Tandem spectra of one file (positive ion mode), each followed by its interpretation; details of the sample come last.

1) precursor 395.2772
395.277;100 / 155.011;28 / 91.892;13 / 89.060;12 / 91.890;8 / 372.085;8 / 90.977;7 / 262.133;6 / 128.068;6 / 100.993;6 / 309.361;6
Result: Ion formula probably C21H40NaO5+. This ion alone may not settle the call. It comes off at 5.6 min.

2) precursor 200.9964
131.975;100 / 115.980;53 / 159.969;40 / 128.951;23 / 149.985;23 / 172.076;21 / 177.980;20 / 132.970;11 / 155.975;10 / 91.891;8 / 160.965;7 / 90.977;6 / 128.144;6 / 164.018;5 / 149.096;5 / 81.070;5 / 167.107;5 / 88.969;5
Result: Likely inorganic or metal-containing ion. It comes off at 5.5 min.

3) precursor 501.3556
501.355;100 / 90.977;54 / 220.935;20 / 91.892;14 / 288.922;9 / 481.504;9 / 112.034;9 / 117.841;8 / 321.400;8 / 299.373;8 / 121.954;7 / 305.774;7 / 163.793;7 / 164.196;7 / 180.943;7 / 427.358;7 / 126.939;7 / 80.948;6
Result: The ion is C29H50NaO5+. This ion alone may not settle the call. It comes off at 5.6 min.

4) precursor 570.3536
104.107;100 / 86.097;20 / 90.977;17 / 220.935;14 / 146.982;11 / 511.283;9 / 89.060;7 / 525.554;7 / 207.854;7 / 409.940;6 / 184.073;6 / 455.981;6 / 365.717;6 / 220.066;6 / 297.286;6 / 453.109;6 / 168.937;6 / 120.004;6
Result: Tentatively the lipid LPC 20:2 (C28H54NO7P, [M+Na]+). A better scan would help confirm this. It comes off at 5.6 min.
Peaks: 86.097 = C5H12N+; 104.107 = C5H14NO+; 146.982 = C2H5NaO4P+

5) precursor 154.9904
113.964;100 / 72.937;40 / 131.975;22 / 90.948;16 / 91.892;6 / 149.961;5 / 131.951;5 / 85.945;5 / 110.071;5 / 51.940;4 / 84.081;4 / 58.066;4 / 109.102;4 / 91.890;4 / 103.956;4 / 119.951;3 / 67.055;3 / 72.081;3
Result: Likely inorganic or metal-containing ion. It comes off at 5.5 min.

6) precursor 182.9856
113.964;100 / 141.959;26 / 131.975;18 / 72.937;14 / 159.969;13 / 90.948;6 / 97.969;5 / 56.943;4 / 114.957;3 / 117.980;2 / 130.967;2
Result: Likely inorganic or metal-containing ion. It comes off at 5.5 min.

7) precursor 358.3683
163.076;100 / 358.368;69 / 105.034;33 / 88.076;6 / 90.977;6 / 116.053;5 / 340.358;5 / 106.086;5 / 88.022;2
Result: The ion is C22H48NO2+. It comes off at 5.6 min.

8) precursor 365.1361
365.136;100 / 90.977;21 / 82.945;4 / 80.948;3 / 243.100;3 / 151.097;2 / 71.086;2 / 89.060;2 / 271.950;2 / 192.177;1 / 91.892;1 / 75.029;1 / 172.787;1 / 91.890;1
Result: Ion formula probably C20H22NaO5+. A better scan would help confirm this. It comes off at 5.6 min.

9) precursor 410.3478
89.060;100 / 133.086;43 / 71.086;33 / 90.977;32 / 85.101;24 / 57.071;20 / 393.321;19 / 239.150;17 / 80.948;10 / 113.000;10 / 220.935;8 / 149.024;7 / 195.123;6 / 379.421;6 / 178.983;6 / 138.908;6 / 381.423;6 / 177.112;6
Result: Tentatively 2-[2-[2-[2-(2-undecoxyethoxy)ethoxy]ethoxy]ethoxy]ethanol, CCCCCCCCCCCOCCOCCOCCOCCOCCO or a related isomer (C21H44O6, [M+NH4]+). Class: Organooxygen compounds. It comes off at 5.7 min.
Peaks: 57.071 = C4H9+; 71.086 = C5H11+; 85.101 = C6H13+; 195.123 = C8H19O5+; 239.150 = C10H23O6+ loss of C11H25N; 393.321 = C21H45O6+ loss of NH3
Candidates for C21H44O6 [M+NH4]+, with the chance of each: 2-[2-[2-[2-(2-undecoxyethoxy)ethoxy]ethoxy]ethoxy]ethanol, CCCCCCCCCCCOCCOCCOCCOCCOCCO, p=0.54; CC(C)CCCCCCCCOCCOCCOCCOCCOCCO, p=0.06; CCCCCCCC(C)CCOCCOCCOCCOCCOCCO, p=0.05; CCC(C)CCCCCCCOCCOCCOCCOCCOCCO, p=0.05; not listed, p=0.30

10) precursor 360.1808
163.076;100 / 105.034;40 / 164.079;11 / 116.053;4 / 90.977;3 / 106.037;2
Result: [M+NH4]+ of C20H22O5; best candidate, uncertain: Di(propylene glycol) dibenzoate, CC(COCC(C)OC(=O)c1ccccc1)OC(=O)c1ccccc1. Class: Benzene and substituted derivatives. It comes off at 5.6 min.
Peaks: 105.034 = C7H5O+; 163.076 = C10H11O2+ loss of C10H15NO3
Candidates for C20H22O5 [M+NH4]+, with the chance of each: Di(propylene glycol) dibenzoate, CC(COCC(C)OC(=O)c1ccccc1)OC(=O)c1ccccc1, p=0.63; 2-(2-benzoyloxypropoxy)propyl benzoate, CC(COC(=O)c1ccccc1)OCC(C)OC(=O)c1ccccc1, p=0.14; 2-(1-benzoyloxypropan-2-yloxy)propyl benzoate, CC(COC(=O)c1ccccc1)OC(C)COC(=O)c1ccccc1, p=0.06; 3-(3-benzoyloxypropoxy)propyl benzoate, O=C(OCCCOCCCOC(=O)c1ccccc1)c1ccccc1, p=0.04; not listed, p=0.13

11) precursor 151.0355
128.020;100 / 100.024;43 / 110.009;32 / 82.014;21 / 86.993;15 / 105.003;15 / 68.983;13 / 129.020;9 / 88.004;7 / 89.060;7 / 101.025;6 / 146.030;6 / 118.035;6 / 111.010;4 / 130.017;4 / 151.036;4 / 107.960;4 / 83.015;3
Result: Reads as magnesium adduct ion (MgC5H7N2O2+). It comes off at 5.5 min.

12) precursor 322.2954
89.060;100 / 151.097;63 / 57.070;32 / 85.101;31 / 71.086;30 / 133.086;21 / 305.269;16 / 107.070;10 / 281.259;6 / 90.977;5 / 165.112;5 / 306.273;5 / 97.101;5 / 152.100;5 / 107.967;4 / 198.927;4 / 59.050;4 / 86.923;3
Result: [M+NH4]+ of C17H36O4; probably 2-[2-(2-undecoxyethoxy)ethoxy]ethanol, CCCCCCCCCCCOCCOCCOCCO or a near isomer. Class: Organooxygen compounds. It comes off at 5.7 min.
Peaks: 57.070 = C4H9+; 71.086 = C5H11+; 85.101 = C6H13+; 97.101 = C7H13+; 107.070 = C4H11O3+; 151.097 = C6H15O4+ loss of C11H25N; 165.112 = C7H17O4+ loss of C10H23N; 305.269 = C17H37O4+ loss of NH3
Candidates for C17H36O4 [M+NH4]+, with the chance of each: 2-[2-(2-undecoxyethoxy)ethoxy]ethanol, CCCCCCCCCCCOCCOCCOCCO, p=0.71; not listed, p=0.29

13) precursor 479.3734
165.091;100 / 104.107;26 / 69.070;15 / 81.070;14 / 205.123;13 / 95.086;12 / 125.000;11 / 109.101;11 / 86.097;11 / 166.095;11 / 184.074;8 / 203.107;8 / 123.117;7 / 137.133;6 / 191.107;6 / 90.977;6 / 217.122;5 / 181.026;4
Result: By mass alone: 165.091 C10H13O2+, 137.133 C10H17+, 123.117 C9H15+, 109.101 C8H13+, 104.107 C5H14NO+, 95.086 C7H11+, 86.097 C5H12N+, 81.070 C6H9+, 69.070 C5H9+. Commonly read as 104.107 (choline), though other structures fit. It comes off at 5.5 min.

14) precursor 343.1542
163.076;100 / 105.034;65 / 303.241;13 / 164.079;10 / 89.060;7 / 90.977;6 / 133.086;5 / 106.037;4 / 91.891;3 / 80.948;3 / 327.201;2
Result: [M+H]+ of C20H22O5; best candidate, uncertain: Di(propylene glycol) dibenzoate, CC(COCC(C)OC(=O)c1ccccc1)OC(=O)c1ccccc1. Class: Benzene and substituted derivatives. It comes off at 5.6 min.
Peaks: 105.034 = C7H5O+; 163.076 = C10H11O2+ loss of C10H12O3
Candidates for C20H22O5 [M+H]+, with the chance of each: Di(propylene glycol) dibenzoate, CC(COCC(C)OC(=O)c1ccccc1)OC(=O)c1ccccc1, p=0.59; 2-(2-benzoyloxypropoxy)propyl benzoate, CC(COC(=O)c1ccccc1)OCC(C)OC(=O)c1ccccc1, p=0.11; 3-(3-benzoyloxypropoxy)propyl benzoate, O=C(OCCCOCCCOC(=O)c1ccccc1)c1ccccc1, p=0.10; 2-(1-benzoyloxypropan-2-yloxy)propyl benzoate, CC(COC(=O)c1ccccc1)OC(C)COC(=O)c1ccccc1, p=0.09; not listed, p=0.11

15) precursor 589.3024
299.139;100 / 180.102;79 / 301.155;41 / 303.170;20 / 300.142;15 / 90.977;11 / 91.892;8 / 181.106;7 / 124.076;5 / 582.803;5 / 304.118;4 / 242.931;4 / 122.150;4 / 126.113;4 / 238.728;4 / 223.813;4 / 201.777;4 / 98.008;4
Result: Tentatively C=CC1=C(C)C(Cc2[nH]c(Cc3[nH]c(C=C4NC(=O)C(C)=C4CC)c(C)c3CCC(=O)O)c(CCC(=O)O)c2C)NC1=O or a related isomer (C33H40N4O6, [M+H]+). Class: Tetrapyrroles and derivatives. It comes off at 5.6 min.
Peaks: 124.076 = C7H10NO+; 180.102 = C10H14NO2+; 299.139 = C17H19N2O3+; 301.155 = C17H21N2O3+; 303.170 = C17H23N2O3+; 304.118 = C16H18NO5+

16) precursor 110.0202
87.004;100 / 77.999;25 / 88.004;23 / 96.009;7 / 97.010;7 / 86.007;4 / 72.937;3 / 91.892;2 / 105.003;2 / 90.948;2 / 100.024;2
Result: Reads as magnesium adduct ion (MgC2H4N3O+). It comes off at 5.4 min.

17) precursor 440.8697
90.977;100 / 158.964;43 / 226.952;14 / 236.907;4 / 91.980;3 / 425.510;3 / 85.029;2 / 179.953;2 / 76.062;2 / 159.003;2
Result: Likely inorganic or metal-containing ion. It comes off at 5.7 min.

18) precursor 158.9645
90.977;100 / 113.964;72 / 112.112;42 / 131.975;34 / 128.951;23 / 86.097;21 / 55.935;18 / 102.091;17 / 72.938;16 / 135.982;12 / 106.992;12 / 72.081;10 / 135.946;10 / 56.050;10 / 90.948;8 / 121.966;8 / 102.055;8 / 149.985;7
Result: Likely inorganic or metal-containing ion. A better scan would help confirm this. It comes off at 5.5 min.

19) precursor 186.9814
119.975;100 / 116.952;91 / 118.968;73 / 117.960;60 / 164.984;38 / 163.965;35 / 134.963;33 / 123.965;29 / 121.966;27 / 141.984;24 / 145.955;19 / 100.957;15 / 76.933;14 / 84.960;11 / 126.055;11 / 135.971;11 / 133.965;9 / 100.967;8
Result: Likely inorganic or metal-containing ion. It comes off at 5.5 min.

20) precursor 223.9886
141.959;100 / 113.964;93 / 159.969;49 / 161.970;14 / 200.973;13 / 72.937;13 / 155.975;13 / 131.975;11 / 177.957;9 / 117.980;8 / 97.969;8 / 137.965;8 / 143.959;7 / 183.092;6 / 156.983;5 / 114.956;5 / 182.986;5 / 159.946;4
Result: Likely inorganic or metal-containing ion. It comes off at 5.5 min.

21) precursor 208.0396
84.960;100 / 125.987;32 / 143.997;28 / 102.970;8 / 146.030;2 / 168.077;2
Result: Reads as calcium adduct ion (CaC7H10N3O2+). It comes off at 5.7 min.

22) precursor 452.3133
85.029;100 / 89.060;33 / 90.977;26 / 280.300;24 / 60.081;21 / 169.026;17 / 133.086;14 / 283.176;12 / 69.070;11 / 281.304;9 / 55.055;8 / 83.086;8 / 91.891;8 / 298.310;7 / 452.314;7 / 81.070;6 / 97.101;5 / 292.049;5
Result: Tentatively the lipid LPE O-17:1 (C22H46NO6P, [M+H]+). A better scan would help confirm this. It comes off at 5.6 min.
Peaks: 55.055 = C4H7+; 60.081 = C3H10N+; 69.070 = C5H9+; 81.070 = C6H9+; 83.086 = C6H11+; 85.029 = C4H5O2+; 97.101 = C7H13+; 169.026 = C4H10O5P+; 280.300 = C19H38N+ loss of C3H9O6P; 298.310 = C19H40NO+ loss of C3H7O5P; 452.314 = precursor

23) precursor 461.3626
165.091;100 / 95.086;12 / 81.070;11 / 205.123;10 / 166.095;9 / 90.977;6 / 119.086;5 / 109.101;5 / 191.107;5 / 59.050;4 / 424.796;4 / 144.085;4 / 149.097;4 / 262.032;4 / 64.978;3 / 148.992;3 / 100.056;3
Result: C29H49O4+; most likely C29H48O4 as [M+H]+. No structure assigned. Class: Prenol lipids. It comes off at 5.6 min.
Peaks: 59.050 = C3H7O+; 81.070 = C6H9+; 95.086 = C7H11+; 109.101 = C8H13+; 119.086 = C9H11+; 165.091 = C10H13O2+; 191.107 = C12H15O2+; 205.123 = C13H17O2+
Candidates for C29H48O4 [M+H]+, with the chance of each: 13'-carboxy-alpha-tocopherol, Cc1c(C)c2c(c(C)c1O)CCC(C)(CCCC(C)CCCC(C)CCCC(C)C(=O)O)O2, p=0.47; not listed, p=0.53

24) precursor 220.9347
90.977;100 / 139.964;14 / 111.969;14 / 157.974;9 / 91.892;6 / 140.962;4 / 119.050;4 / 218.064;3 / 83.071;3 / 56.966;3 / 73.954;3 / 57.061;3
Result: Likely inorganic or metal-containing ion. It comes off at 5.7 min.

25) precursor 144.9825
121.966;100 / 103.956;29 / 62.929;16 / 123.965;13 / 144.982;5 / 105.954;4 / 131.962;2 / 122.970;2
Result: Likely inorganic or metal-containing ion. It comes off at 5.7 min.

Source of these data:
Sample origin: Homo sapiens
MS platform: Q Exactive
Study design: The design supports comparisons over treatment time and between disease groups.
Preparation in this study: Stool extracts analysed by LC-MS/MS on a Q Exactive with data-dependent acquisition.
Sample metadata: clinical group: ulcerative colitis; time: week 0; material: feces
Dataset: Untargeted Metabolomics Samples UCSD
